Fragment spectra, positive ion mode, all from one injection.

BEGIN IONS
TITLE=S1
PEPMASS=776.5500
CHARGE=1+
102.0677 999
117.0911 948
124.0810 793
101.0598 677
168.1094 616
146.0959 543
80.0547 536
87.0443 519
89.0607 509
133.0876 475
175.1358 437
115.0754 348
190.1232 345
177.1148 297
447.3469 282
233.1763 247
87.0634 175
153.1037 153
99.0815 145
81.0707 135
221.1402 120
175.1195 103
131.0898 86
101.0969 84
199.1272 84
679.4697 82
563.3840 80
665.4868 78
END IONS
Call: Fragments with one fitting formula: 146.0959 C10H12N+, 117.0911 C6H13O2+, 101.0969 C6H13O+, 101.0598 C5H9O2+, 87.0443 C4H7O2+, 81.0707 C6H9+. Eluted at 6.5 min.

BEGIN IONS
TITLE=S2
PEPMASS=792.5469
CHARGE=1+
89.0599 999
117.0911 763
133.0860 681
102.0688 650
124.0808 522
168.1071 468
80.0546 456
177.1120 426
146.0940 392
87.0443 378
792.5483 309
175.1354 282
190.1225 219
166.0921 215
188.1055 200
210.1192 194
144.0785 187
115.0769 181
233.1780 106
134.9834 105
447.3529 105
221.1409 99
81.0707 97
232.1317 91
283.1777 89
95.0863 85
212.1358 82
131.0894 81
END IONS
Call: Fragments with one fitting formula: 95.0863 C7H11+, 89.0599 C4H9O2+, 87.0443 C4H7O2+, 81.0707 C6H9+. Possible markers: 89.0599 (polyethylene glycol unit). Eluted at 6.7 min.

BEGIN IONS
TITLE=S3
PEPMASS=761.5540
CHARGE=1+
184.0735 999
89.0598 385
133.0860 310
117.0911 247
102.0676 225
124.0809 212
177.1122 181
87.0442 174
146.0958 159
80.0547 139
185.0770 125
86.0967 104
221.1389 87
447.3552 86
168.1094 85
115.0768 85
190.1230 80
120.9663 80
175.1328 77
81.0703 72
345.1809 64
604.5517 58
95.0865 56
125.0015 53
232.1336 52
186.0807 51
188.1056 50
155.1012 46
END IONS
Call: Fragments with one fitting formula: 146.0958 C10H12N+, 117.0911 C6H13O2+, 89.0598 C4H9O2+, 87.0442 C4H7O2+, 86.0967 C5H12N+, 81.0703 C6H9+. Possible markers: 89.0598 (polyethylene glycol unit). Eluted at 6.7 min.

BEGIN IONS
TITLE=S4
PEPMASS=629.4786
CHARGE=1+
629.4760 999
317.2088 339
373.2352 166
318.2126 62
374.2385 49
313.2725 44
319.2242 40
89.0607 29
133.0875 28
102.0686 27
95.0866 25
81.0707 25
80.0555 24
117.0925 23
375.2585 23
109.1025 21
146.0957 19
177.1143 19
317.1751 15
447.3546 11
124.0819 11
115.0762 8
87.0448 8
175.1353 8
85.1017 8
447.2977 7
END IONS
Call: Tentative composition C37H66NaO6+. Eluted at 6.8 min.
Peak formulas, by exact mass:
- 81.0707 C6H9+
- 313.2725 C19H37O3+
- 317.1751 C19H25O4+
- 317.2088 C18H30NaO3+
- 319.2242 C18H32NaO3+
- 373.2352 C21H34NaO4+
- 629.4760 C37H66NaO6+ precursor

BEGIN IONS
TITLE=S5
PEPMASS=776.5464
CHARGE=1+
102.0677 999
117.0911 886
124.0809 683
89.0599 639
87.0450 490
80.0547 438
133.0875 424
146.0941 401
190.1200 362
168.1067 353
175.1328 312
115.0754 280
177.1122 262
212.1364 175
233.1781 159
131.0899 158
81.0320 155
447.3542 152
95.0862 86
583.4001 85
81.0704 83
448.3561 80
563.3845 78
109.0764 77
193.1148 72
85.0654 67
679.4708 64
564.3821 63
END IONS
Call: Fragments with one fitting formula: 117.0911 C6H13O2+, 109.0764 C6H9N2+, 95.0862 C7H11+, 89.0599 C4H9O2+, 87.0450 C4H7O2+, 85.0654 C5H9O+, 81.0704 C6H9+. Possible markers: 89.0599 (polyethylene glycol unit). Eluted at 7.0 min.

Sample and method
Species: Zea mays
Mass spectrometer: Q-Exactive
Preparation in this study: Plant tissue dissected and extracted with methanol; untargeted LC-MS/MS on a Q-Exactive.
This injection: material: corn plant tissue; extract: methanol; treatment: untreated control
Study: Corn-Bacillus Interaction V
